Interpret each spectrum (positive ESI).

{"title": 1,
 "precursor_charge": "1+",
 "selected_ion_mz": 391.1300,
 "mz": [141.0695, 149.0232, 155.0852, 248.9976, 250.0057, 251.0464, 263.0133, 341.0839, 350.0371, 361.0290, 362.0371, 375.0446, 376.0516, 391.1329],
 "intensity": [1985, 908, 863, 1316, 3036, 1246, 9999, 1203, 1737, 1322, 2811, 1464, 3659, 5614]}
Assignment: Fragments with one fitting formula: 155.0852 C12H11+, 141.0695 C11H9+. RT 339 s.

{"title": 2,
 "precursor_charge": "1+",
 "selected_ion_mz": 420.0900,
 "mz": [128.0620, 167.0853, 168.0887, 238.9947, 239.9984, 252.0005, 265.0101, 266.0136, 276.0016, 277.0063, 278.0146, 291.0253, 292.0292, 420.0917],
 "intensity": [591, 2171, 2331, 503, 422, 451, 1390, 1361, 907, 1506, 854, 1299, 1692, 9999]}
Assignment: No confident match or formula. RT 343 s.

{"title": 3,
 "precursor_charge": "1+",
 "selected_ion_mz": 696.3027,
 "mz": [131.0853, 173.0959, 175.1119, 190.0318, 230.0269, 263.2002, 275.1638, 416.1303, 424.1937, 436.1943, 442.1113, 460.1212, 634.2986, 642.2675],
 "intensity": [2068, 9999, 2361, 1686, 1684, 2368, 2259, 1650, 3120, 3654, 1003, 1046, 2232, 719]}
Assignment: Ranked ion formulas (unconfirmed): C38H50NO7S2+ 0.32. Fragments with one fitting formula: 131.0853 C10H11+. RT 345 s.

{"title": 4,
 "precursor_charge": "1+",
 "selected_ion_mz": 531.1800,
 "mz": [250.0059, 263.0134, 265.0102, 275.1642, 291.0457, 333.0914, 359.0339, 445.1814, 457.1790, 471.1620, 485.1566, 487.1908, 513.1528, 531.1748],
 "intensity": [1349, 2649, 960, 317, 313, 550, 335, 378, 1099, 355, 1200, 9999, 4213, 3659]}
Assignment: Neutral losses: CO2 to 487.1908, C2H2O3 to 457.1790. RT 346 s.

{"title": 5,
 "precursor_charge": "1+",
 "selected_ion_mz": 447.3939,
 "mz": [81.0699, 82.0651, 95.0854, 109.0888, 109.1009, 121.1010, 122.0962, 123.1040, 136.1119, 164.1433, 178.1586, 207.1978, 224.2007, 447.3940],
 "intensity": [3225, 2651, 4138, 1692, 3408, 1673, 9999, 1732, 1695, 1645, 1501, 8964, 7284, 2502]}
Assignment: Peaks explained: 224.2007 C14H26NO+, 122.0962 C8H12N+, 109.1009 C8H13+, 95.0854 C7H11+. Tentative composition C28H51N2O2+. RT 352 s.

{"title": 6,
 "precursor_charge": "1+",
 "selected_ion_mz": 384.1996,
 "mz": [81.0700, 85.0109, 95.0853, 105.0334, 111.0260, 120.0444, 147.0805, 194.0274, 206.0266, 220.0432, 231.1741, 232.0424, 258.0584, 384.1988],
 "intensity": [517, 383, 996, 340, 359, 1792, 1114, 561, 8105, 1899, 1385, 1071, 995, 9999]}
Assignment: Ranked ion formulas (unconfirmed): C23H30NO2S+ 0.16; C17H31NNaO7+ 0.14. Fragments with one fitting formula: 95.0853 C7H11+, 81.0700 C6H9+. RT 357 s.

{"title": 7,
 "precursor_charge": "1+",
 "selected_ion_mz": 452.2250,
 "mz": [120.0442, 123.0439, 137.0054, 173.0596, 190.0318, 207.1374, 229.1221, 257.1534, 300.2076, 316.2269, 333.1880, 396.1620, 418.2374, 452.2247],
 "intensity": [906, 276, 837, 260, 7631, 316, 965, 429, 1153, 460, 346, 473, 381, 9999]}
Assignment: Ranked ion formulas (unconfirmed): C27H34NO3S+ 0.65. The first would be C27H33NO3S as [M+H]+. If C27H34NO3S+: assigned ions: 229.1221 C15H17O2+, 190.0318 C10H8NOS+. RT 367 s.

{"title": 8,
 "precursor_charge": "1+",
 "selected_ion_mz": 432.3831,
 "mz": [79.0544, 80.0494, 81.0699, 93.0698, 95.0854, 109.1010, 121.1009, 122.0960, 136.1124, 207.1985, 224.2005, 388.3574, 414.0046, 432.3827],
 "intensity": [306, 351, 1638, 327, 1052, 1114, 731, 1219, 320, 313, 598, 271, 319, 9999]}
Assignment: Assigned ions: 122.0960 C8H12N+, 109.1010 C8H13+, 95.0854 C7H11+, 81.0699 C6H9+. Tentative composition C28H50NO2+. RT 419 s.

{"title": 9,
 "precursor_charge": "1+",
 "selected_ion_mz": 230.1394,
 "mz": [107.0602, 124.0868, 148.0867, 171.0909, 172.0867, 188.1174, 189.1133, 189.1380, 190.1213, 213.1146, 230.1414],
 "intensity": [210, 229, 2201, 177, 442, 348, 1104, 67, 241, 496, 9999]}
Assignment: Ranked ion formulas (unconfirmed): C12H16N5+ 0.89. If C12H16N5+: fragment formulas: 189.1133 C10H13N4+, 172.0867 C10H10N3+, 148.0867 C8H10N3+. RT 463 s.

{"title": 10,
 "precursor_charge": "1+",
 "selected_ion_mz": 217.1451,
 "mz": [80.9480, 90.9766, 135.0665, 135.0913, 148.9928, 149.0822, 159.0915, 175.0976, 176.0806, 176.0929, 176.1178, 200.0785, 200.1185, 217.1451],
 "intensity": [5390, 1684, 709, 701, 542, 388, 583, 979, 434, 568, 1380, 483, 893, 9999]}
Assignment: Composition C12H17N4+; not identified further. Another ion of the same compound would help confirm this. RT 463 s.

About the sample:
Sample origin: Pseudomonas
MS platform: Q Exactive
Fraction: 19
Dataset: Fractions Pseudomonas
